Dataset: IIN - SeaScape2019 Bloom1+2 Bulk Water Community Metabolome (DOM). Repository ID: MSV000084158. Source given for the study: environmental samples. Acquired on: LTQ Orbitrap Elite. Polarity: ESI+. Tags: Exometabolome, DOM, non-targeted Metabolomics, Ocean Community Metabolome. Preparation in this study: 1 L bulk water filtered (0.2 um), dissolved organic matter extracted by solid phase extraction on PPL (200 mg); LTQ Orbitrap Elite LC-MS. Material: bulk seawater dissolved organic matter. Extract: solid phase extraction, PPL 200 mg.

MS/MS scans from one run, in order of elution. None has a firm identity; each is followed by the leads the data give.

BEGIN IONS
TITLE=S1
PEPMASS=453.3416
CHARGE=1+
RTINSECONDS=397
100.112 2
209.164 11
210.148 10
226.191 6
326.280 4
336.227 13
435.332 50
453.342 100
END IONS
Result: Tentatively O=C1CCCCC(=O)NCCCCCCNC(=O)CCCCC(=O)NCCCCCCN1 (C24H44N4O4, [M+H]+).
Chance of each structure for C24H44N4O4 [M+H]+: O=C1CCCCC(=O)NCCCCCCNC(=O)CCCCC(=O)NCCCCCCN1: 0.64; O=C1CCCCCNC(=O)CCCCCNC(=O)CCCCCNC(=O)CCCCCN1: 0.08; not listed: 0.28
Peak formulas, by exact mass: 453.342 C24H45N4O4+ precursor; 435.332 C24H43N4O3+ (H2O lost); 336.227 C18H30N3O3+; 326.280 C18H36N3O2+; 226.191 C12H24N3O+; 210.148 C12H20NO2+; 209.164 C12H21N2O+; 100.112 C6H14N+

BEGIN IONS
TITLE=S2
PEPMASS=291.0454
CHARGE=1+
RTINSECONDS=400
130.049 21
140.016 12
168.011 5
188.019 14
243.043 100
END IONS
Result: Ion C10H15N2O4S2+, likely [M+H]+ of C10H14N2O4S2; structure open.
Peak formulas, by exact mass: 243.043 C9H11N2O4S+ (CH4S lost); 188.019 C7H10NOS2+; 168.011 C7H6NO2S+; 140.016 C6H6NOS+; 130.049 C5H8NO3+

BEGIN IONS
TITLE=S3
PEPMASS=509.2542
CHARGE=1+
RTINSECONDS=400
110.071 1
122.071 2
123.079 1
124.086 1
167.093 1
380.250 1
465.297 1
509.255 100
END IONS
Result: Tentative composition C21H42NaO12+. Another ion of the same compound would help confirm this.

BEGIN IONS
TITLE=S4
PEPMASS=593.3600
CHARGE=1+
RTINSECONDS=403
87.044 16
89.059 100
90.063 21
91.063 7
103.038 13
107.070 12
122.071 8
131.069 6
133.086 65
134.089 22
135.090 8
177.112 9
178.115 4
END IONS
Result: Small ions: 133.086 C6H13O3+, 131.069 C6H11O3+, 122.071 C6H8N3+, 107.070 C4H11O3+, 103.038 C4H7O3+, 89.059 C4H9O2+, 87.044 C4H7O2+. Formula: undetermined. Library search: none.

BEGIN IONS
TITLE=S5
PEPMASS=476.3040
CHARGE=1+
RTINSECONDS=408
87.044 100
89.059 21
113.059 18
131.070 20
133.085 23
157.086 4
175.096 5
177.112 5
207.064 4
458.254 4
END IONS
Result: [M+NH4]+ of C20H42O11, probably decaethylene glycol, OCCOCCOCCOCCOCCOCCOCCOCCOCCOCCO.
Chance of each structure for C20H42O11 [M+NH4]+: decaethylene glycol, OCCOCCOCCOCCOCCOCCOCCOCCOCCOCCO: 0.72; COC(COCCOCCOCCOCCOCCOCCOCCOCCO)OC: 0.03; not listed: 0.25
Peak formulas, by exact mass: 207.064 C11H11O4+; 177.112 C8H17O4+ from *CCOCCOCCOCCO; 175.096 C8H15O4+; 157.086 C8H13O3+; 133.085 C6H13O3+ from *CCOCCOCCO; 131.070 C6H11O3+; 113.059 C6H9O2+; 89.059 C4H9O2+ from *CCOCCO; 87.044 C4H7O2+

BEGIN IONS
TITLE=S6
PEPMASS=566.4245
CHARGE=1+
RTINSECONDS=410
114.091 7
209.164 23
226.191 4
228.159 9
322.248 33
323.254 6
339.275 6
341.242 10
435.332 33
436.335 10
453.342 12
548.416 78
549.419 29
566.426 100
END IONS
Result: Ion C30H56N5O5+, likely [M+H]+ of C30H55N5O5; structure open.
Chance of each structure for C30H55N5O5 [M+H]+: O=C1CCCCCNC(=O)CCCCCNC(=O)CCCCCNC(=O)CCCCCNC(=O)CCCCCN1: 0.45; not listed: 0.55
Peak formulas, by exact mass: 566.426 C30H56N5O5+ precursor; 548.416 C30H54N5O4+ (H2O lost); 453.342 C24H45N4O4+; 435.332 C24H43N4O3+; 341.242 C18H33N2O4+; 339.275 C18H35N4O2+; 322.248 C18H32N3O2+; 228.159 C12H22NO3+; 226.191 C12H24N3O+; 209.164 C12H21N2O+; 114.091 C6H12NO+

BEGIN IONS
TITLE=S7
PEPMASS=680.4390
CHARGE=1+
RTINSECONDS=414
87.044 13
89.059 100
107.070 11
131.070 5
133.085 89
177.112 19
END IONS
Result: Ion C30H66NO15+, likely [M+NH4]+ of C30H62O15; structure open.
Chance of each structure for C30H62O15 [M+NH4]+: CCOCCOCCOCCOCCOCCOCCOCCOCCOCCOCCOCCOCCOCCOCCO: 0.43; OCCOCCOCCOCCOCCOCCOCCCCOCCOCCOCCOCCOCCOCCOCCO: 0.17; not listed: 0.40
Peak formulas, by exact mass: 177.112 C8H17O4+; 133.085 C6H13O3+; 131.070 C6H11O3+; 107.070 C4H11O3+; 89.059 C4H9O2+; 87.044 C4H7O2+

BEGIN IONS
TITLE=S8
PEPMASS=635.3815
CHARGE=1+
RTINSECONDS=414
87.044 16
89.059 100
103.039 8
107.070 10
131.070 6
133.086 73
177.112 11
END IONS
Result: [M+H]+ of C28H58O15, probably HO-PEG14-OH, OCCOCCOCCOCCOCCOCCOCCOCCOCCOCCOCCOCCOCCOCCO.
Chance of each structure for C28H58O15 [M+H]+: HO-PEG14-OH, OCCOCCOCCOCCOCCOCCOCCOCCOCCOCCOCCOCCOCCOCCO: 0.83; not listed: 0.17
Peak formulas, by exact mass: 177.112 C8H17O4+ from *CCOCCOCCOCCO; 133.086 C6H13O3+ from *CCOCCOCCO; 131.070 C6H11O3+; 107.070 C4H11O3+ from *OCCOCCO; 103.039 C4H7O3+; 89.059 C4H9O2+ from *CCOCCO; 87.044 C4H7O2+

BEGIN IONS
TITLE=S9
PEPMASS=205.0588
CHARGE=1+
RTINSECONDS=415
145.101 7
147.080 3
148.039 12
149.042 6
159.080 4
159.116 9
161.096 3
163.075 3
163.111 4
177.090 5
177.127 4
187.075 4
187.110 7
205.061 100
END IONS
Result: The ion is C6H15NaO4P+. Another ion of the same compound would help confirm this.

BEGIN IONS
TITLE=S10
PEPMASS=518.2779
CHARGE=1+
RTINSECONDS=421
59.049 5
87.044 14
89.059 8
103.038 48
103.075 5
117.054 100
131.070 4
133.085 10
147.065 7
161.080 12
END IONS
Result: Tentatively COC(=O)COCCOCCOCCOCCOCCOCCOCCOCCOCC(=O)O (C21H40O13, [M+NH4]+).
Chance of each structure for C21H40O13 [M+NH4]+: COC(=O)COCCOCCOCCOCCOCCOCCOCCOCCOCC(=O)O: 0.67; not listed: 0.33
Peak formulas, by exact mass: 161.080 C7H13O4+; 147.065 C6H11O4+; 133.085 C6H13O3+; 131.070 C6H11O3+; 117.054 C5H9O3+; 103.075 C5H11O2+; 103.038 C4H7O3+; 89.059 C4H9O2+; 87.044 C4H7O2+; 59.049 C3H7O+

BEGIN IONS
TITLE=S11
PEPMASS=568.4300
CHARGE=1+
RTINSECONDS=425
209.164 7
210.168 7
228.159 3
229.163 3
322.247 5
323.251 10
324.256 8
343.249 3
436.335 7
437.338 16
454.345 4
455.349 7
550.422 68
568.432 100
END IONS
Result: Neutral losses: H2O to 550.422. Tentative formulas, best first: C31H58N3O6+ (49% of fragment height). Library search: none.

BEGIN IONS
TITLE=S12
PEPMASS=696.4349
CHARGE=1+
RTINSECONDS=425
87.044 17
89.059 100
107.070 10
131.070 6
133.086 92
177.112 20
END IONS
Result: [M+NH4]+ of C30H62O16, probably HO-PEG15-OH, OCCOCCOCCOCCOCCOCCOCCOCCOCCOCCOCCOCCOCCOCCOCCO.
Chance of each structure for C30H62O16 [M+NH4]+: HO-PEG15-OH, OCCOCCOCCOCCOCCOCCOCCOCCOCCOCCOCCOCCOCCOCCOCCO: 0.89; not listed: 0.11
Peak formulas, by exact mass: 177.112 C8H17O4+ from *CCOCCOCCOCCO; 133.086 C6H13O3+ from *CCOCCOCCO; 131.070 C6H11O3+; 107.070 C4H11O3+ from *OCCOCCO; 89.059 C4H9O2+ from *CCOCCO; 87.044 C4H7O2+

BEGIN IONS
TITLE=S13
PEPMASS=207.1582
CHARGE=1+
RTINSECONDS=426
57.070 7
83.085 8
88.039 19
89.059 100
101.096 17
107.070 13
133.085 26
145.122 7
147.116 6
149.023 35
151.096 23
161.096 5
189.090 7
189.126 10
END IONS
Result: Tentatively Triethylene glycol monobutyl ether, CCCCOCCOCCOCCO (C10H22O4, [M+H]+).
Chance of each structure for C10H22O4 [M+H]+: Triethylene glycol monobutyl ether, CCCCOCCOCCOCCO: 0.63; not listed: 0.37
Peak formulas, by exact mass: 151.096 C6H15O4+ (C4H8 lost); 145.122 C8H17O2+ (C2H6O2 lost); 133.085 C6H13O3+ (C4H10O lost); 107.070 C4H11O3+; 101.096 C6H13O+; 89.059 C4H9O2+; 83.085 C6H11+; 57.070 C4H9+

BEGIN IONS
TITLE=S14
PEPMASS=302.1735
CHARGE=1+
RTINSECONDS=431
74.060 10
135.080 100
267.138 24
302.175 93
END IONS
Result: Tentatively 4-[2-[4-(3-amino-2-hydroxypropoxy)phenyl]propan-2-yl]phenol, CC(C)(c1ccc(O)cc1)c1ccc(OCC(O)CN)cc1 (C18H23NO3, [M+H]+).
Chance of each structure: 4-[2-[4-(3-amino-2-hydroxypropoxy)phenyl]propan-2-yl]phenol, CC(C)(c1ccc(O)cc1)c1ccc(OCC(O)CN)cc1 as [M+H]+: 0.61; 4-[2-[4-(oxiran-2-ylmethoxy)phenyl]propan-2-yl]phenol, CC(C)(c1ccc(O)cc1)c1ccc(OCC2CO2)cc1 as [M+NH4]+: 0.03; not listed: 0.36
Peak formulas, by exact mass: 302.175 C18H24NO3+ precursor; 267.138 C18H19O2+ (H2O + NH3 lost); 135.080 C9H11O+; 74.060 C3H8NO+

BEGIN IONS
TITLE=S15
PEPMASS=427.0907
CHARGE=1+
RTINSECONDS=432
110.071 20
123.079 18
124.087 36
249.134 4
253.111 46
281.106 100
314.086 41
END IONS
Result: Small ions: 124.087 C6H10N3+, 110.071 C5H8N3+. Tentative formulas, best first: C16H19N4O8S+ (100% of fragment height). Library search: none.
